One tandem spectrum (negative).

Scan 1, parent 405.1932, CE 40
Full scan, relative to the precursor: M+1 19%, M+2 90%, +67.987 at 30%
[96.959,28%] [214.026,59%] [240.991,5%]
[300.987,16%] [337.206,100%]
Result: Composition C17H34NaO7S-; not identified further. This ion alone may not settle the call. RT 9.6 min.

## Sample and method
Source: Triticum aestivum
MS platform: Thermo Q Exactive HF-X Orbitrap
Strain: Zhengmai 7698
Method: negative polarity, C18
Extract: 80% methanol
Material: grain
Sample metadata: sample source: wheat grains; cultivar: ZM7698
Dataset: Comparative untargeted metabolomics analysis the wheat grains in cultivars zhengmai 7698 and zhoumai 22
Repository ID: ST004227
